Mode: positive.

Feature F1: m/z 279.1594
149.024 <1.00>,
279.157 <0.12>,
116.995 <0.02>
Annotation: Ion C16H23O4+, likely [M+H]+ of C16H22O4; structure open. Likely class: Benzene and substituted derivatives. Estimated probability 0.83. RT 576 s.
Chance of each structure for C16H22O4 [M+H]+: Dibutyl phthalate, CCCCOC(=O)c1ccccc1C(=O)OCCCC: 34% | Diisobutyl phthalate, CC(C)COC(=O)c1ccccc1C(=O)OCC(C)C: 5% | Octyl hydrogen phthalate, CCCCCCCCOC(=O)c1ccccc1C(=O)O: 4% | something else: 57%
Peaks: 149.024: C8H5O3+ (C8H18O lost) | 279.157: C16H23O4+ precursor

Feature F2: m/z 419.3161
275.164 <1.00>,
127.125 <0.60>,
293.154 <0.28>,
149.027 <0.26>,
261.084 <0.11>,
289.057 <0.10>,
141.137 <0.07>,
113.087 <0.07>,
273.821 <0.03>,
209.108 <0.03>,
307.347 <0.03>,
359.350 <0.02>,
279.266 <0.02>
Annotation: Ion C26H43O4+, likely [M+H]+ of C26H42O4; structure open. RT 585 s.

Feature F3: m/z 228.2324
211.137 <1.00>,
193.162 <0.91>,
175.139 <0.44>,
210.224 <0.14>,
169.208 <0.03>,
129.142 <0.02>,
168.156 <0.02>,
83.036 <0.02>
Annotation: Best ion formula, uncertain: C14H30NO+. A better scan would help confirm this. Much of the strong signal is not assigned to this ion. RT 591 s.

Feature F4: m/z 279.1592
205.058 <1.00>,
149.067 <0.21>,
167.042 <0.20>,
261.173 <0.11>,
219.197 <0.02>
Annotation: The ion is C16H23O4+. A better scan would help confirm this. Much of the strong signal is not assigned to this ion. RT 610 s.

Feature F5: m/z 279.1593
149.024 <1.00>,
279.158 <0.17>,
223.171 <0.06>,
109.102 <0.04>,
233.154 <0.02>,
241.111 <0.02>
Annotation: Tentatively Dibutyl phthalate, CCCCOC(=O)c1ccccc1C(=O)OCCCC or a related isomer (C16H22O4, [M+H]+). Likely class: Benzene and substituted derivatives. Estimated probability 0.51. RT 584 s.
Chance of each structure for C16H22O4 [M+H]+: Dibutyl phthalate, CCCCOC(=O)c1ccccc1C(=O)OCCCC: 51% | Diisobutyl phthalate, CC(C)COC(=O)c1ccccc1C(=O)OCC(C)C: 7% | MEHP, CCCCC(CC)COC(=O)c1ccccc1C(=O)O: 5% | something else: 37%
Peaks: 149.024: C8H5O3+ (C8H18O lost) | 279.158: C16H23O4+ precursor

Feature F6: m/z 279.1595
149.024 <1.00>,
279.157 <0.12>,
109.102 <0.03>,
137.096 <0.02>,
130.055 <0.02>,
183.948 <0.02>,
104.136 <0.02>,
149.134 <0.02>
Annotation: Tentatively Dibutyl phthalate, CCCCOC(=O)c1ccccc1C(=O)OCCCC or a related isomer (C16H22O4, [M+H]+). Likely class: Benzene and substituted derivatives. Estimated probability 0.51. RT 602 s.
Chance of each structure for C16H22O4 [M+H]+: Dibutyl phthalate, CCCCOC(=O)c1ccccc1C(=O)OCCCC: 51% | Diisobutyl phthalate, CC(C)COC(=O)c1ccccc1C(=O)OCC(C)C: 7% | MEHP, CCCCC(CC)COC(=O)c1ccccc1C(=O)O: 5% | something else: 37%
Peaks: 149.024: C8H5O3+ (C8H18O lost) | 279.157: C16H23O4+ precursor

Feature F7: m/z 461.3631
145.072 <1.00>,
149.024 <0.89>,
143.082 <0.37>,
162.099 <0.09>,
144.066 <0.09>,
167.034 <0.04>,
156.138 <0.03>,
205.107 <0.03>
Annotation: Best ion formula, uncertain: C29H49O4+. Much of the strong signal is not assigned to this ion. RT 583 s.

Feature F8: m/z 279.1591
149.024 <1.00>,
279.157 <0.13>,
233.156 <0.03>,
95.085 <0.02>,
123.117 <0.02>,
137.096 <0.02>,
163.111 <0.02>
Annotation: Tentatively Dibutyl phthalate, CCCCOC(=O)c1ccccc1C(=O)OCCCC or a related isomer (C16H22O4, [M+H]+). Likely class: Benzene and substituted derivatives. Estimated probability 0.52. RT 592 s.
Chance of each structure for C16H22O4 [M+H]+: Dibutyl phthalate, CCCCOC(=O)c1ccccc1C(=O)OCCCC: 52% | Diisobutyl phthalate, CC(C)COC(=O)c1ccccc1C(=O)OCC(C)C: 7% | MEHP, CCCCC(CC)COC(=O)c1ccccc1C(=O)O: 5% | something else: 36%
Peaks: 149.024: C8H5O3+ (C8H18O lost) | 279.157: C16H23O4+ precursor

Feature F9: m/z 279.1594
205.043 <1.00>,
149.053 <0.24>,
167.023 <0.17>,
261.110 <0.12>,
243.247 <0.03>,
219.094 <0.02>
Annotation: The ion is C16H23O4+. A better scan would help confirm this. Much of the strong signal is not assigned to this ion. RT 576 s.

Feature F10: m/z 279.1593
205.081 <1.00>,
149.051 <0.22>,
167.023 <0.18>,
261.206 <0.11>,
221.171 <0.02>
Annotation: The ion is C16H23O4+. A better scan would help confirm this. Much of the strong signal is not assigned to this ion. RT 584 s.

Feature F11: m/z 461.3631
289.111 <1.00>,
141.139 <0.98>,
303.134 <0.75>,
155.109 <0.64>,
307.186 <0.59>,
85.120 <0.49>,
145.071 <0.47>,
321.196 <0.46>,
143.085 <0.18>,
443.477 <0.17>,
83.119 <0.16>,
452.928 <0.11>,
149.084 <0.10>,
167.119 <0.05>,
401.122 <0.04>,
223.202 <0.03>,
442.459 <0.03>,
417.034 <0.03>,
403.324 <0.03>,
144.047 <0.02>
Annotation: Small ions: 167.119 C9H15N2O+, 143.085 C11H11+, 141.139 C8H17N2+. RT 584 s.

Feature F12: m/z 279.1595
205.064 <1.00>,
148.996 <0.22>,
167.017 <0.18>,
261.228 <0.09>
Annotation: The ion is C16H23O4+. A better scan would help confirm this. Much of the strong signal is not assigned to this ion. RT 602 s.

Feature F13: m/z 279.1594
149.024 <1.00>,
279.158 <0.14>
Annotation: Ion C16H23O4+, likely [M+H]+ of C16H22O4; structure open. Likely class: Benzene and substituted derivatives. A better scan would help confirm this. Estimated probability 0.93. RT 619 s.
Chance of each structure for C16H22O4 [M+H]+: Dibutyl phthalate, CCCCOC(=O)c1ccccc1C(=O)OCCCC: 30% | MEHP, CCCCC(CC)COC(=O)c1ccccc1C(=O)O: 11% | Octyl hydrogen phthalate, CCCCCCCCOC(=O)c1ccccc1C(=O)O: 7% | Diisobutyl phthalate, CC(C)COC(=O)c1ccccc1C(=O)OCC(C)C: 6% | something else: 46%
Peaks: 149.024: C8H5O3+ (C8H18O lost) | 279.158: C16H23O4+ precursor

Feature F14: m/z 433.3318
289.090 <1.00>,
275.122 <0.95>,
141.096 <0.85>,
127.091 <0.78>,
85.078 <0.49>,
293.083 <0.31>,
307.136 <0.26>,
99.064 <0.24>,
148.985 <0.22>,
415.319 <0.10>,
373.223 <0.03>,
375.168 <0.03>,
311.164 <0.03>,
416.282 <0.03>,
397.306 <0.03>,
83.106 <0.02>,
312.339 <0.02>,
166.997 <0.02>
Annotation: Best ion formula, uncertain: C27H45O4+. This spectrum alone may not be enough to confirm it. Much of the strong signal is not assigned to this ion. RT 613 s.

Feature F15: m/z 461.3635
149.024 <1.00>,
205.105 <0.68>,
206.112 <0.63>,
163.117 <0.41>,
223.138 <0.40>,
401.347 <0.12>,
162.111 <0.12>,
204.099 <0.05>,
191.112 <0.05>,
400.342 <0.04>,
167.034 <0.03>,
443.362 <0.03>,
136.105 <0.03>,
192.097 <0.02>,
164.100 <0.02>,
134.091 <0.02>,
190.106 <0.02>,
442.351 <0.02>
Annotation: Best ion formula, uncertain: C29H49O4+. Much of the strong signal is not assigned to this ion. RT 609 s.

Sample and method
Mass spectrometer: LTQ Velos ETD
Method: lipidomics LC-MS/MS positive mode
Run type: pooled QC
Project: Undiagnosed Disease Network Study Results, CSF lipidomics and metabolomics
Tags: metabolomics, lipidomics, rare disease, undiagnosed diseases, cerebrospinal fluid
